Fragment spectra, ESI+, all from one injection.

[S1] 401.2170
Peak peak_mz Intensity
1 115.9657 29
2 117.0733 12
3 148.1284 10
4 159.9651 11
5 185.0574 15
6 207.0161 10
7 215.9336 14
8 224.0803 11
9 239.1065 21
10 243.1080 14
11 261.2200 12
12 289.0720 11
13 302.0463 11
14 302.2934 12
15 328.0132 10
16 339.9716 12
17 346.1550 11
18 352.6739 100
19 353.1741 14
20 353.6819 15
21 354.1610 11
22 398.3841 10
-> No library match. No formula scored well. RT = 623 s

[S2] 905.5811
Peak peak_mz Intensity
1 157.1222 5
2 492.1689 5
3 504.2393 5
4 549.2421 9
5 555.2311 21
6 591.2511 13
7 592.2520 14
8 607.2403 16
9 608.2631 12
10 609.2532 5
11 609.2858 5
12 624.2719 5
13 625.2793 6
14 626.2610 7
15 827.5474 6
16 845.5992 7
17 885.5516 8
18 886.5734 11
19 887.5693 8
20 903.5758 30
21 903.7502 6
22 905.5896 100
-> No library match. No formula scored well. Precursor loses H2O to 887.5693. RT = 626 s

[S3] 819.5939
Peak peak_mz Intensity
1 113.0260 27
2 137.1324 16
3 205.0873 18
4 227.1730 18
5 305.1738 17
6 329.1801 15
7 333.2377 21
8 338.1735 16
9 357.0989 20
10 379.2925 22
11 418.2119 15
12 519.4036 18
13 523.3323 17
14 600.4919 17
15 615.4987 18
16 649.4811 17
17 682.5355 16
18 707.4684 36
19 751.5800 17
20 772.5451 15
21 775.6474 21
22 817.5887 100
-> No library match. No formula scored well. Small ions: 137.1324 C10H17+. RT = 636 s

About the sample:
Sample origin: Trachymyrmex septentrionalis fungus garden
Mass spectrometer: maXis
This injection: latitude and longitude as deposited: 39.87 N, 74.52 W; material: fungus garden; extract: dichloromethane-methanol 2:1; method: reverse phase C18, ESI positive, maXis Q-TOF
Data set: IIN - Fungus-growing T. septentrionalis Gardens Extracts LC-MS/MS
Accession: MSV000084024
